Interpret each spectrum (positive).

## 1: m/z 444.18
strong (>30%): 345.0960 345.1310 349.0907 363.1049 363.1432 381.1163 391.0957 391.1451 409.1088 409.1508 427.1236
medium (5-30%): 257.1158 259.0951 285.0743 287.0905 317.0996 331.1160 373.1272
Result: Unknown. Elutes at 3.1 min.

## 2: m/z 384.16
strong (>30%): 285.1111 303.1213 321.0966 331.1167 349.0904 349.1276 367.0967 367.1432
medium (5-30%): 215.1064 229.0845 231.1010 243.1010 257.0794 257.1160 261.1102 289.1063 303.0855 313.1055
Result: Reads as metal adduct ion. Elutes at 3.1 min.

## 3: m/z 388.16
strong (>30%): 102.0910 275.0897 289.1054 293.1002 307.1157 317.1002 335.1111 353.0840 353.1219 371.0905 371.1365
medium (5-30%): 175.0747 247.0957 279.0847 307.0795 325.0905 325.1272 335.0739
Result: Reads as metal adduct ion. Elutes at 3.1 min.

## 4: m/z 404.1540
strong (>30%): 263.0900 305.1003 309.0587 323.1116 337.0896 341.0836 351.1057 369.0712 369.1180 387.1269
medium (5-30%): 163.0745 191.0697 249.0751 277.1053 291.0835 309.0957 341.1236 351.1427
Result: No annotation. Elutes at 3.1 min.

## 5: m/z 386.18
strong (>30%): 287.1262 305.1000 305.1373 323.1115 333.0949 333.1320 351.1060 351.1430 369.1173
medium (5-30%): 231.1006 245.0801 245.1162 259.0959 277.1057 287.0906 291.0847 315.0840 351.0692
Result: Unknown. Elutes at 3.1 min.

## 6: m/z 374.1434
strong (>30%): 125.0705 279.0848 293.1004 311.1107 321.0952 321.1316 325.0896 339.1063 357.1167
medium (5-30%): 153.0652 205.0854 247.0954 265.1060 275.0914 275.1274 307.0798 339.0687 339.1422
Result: By mass alone: 153.0652 C7H9N2O2+, 125.0705 C6H9N2O+. Elutes at 3.1 min.

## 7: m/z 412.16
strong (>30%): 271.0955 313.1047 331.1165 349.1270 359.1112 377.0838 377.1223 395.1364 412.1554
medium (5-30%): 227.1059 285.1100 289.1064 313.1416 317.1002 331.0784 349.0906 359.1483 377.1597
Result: Unknown. Elutes at 3.1 min.

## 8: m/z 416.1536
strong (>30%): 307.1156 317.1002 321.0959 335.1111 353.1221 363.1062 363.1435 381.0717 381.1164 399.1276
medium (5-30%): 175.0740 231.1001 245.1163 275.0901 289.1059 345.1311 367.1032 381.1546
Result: Unassigned. Elutes at 3.1 min.

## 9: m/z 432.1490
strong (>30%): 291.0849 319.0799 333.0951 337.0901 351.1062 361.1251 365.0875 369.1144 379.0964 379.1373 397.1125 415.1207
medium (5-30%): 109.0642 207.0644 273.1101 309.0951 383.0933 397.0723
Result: By mass alone: 109.0642 C7H9O+. Elutes at 3.1 min.

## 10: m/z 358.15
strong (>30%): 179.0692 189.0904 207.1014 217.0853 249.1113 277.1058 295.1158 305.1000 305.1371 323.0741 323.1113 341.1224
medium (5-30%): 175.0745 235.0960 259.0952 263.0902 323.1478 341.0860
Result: No annotation. Elutes at 3.2 min.

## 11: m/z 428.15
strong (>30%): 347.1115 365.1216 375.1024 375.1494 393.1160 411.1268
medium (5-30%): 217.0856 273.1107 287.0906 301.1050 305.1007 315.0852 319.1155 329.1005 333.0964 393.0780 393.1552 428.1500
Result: Not annotated. Elutes at 3.2 min.

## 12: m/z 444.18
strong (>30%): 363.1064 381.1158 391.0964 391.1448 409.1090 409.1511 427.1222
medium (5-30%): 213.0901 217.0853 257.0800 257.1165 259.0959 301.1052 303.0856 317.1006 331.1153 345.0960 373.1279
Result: Not annotated. Elutes at 3.2 min.

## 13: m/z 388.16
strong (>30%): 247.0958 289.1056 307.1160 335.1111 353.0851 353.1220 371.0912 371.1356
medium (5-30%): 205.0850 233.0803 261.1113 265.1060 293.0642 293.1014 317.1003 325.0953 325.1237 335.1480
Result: Reads as metal adduct ion. Elutes at 3.2 min.

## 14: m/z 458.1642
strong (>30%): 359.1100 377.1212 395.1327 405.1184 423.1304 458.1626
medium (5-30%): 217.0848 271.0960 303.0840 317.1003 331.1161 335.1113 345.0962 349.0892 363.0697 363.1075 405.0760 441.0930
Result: Unknown. Elutes at 3.2 min.

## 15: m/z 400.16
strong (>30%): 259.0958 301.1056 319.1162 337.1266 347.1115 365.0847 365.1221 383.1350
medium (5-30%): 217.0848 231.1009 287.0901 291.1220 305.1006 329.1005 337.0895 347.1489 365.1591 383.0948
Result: No annotation. Elutes at 3.2 min.

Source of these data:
Source given for the study: environmental samples
MS platform: Q Exactive
Setting: Amazon rain-forest soil
Material: soil dissolved organic matter
Extract: solid phase extraction (PPL), methanol
Method: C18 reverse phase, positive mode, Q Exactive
Data set: Soil DOM
Keywords: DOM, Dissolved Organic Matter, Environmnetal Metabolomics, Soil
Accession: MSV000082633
